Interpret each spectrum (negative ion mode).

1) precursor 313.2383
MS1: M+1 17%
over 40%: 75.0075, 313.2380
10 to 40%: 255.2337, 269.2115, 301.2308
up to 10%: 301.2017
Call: Ion C18H33O4-, likely [M-H]- of C18H34O4; structure open. Retention 4.7 min. CE 25.

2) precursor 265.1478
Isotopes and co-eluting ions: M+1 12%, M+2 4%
over 40%: 265.1477 [precursor]
up to 10%: 96.9591 [HO4S-], 168.0619 [C9H12OS-•], 228.9945
Call: Tentative composition C12H25O4S-. Retention 4.7 min. CE 25.
Chance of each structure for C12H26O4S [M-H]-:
  Dodecyl sulfate, CCCCCCCCCCCCOS(=O)(=O)O, p=30%
  something else, p=70%

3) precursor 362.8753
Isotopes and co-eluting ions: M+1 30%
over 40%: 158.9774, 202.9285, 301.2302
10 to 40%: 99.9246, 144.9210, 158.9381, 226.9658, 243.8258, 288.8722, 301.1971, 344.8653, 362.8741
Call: Reads as inorganic or metal-containing ion. Retention 4.7 min. CE 25.

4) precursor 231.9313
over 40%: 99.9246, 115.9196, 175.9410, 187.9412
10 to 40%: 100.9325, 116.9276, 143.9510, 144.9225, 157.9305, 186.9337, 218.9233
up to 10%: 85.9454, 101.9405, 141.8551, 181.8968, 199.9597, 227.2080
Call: Reads as inorganic or metal-containing ion. Retention 4.7 min. CE 25.

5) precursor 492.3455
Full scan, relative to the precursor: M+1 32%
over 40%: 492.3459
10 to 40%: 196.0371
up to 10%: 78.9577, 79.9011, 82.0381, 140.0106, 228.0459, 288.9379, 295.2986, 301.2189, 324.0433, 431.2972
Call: Composition C25H51NO6P-; not identified further. Retention 4.7 min. CE 25.

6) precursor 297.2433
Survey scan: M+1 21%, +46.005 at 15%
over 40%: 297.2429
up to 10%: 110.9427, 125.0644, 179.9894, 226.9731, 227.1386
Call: Tentative composition C18H33O3-. This scan alone may not settle the call. Retention 4.7 min. CE 25.

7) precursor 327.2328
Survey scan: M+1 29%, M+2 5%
over 40%: 283.2431 [C21H31- loss of CO2], 327.2313 [precursor]
10 to 40%: 75.0074, 146.9376, 228.7718, 229.1954 [C17H25- loss of C5H6O2], 281.2485, 301.2243
Call: Probably FA 22:6, C22H32O2, as [M-H]-. Retention 4.7 min. CE 25.

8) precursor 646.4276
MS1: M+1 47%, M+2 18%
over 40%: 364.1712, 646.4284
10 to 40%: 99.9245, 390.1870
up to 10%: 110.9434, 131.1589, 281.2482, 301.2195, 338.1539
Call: Formula candidates: C44H56NO3- (61% of fragment height). Retention 4.7 min. CE 25.

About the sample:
Organism: Mus musculus
Instrument: Thermo Q Exactive Plus Orbitrap
Preparation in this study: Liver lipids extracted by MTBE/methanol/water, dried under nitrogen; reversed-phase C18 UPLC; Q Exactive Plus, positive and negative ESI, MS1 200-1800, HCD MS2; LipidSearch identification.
Treatment: 24 h fasting then N-acetylcysteine
Genotype: wild type
Material: liver
Time: 3 h NAC
Method: negative mode, reversed phase C18
Dataset: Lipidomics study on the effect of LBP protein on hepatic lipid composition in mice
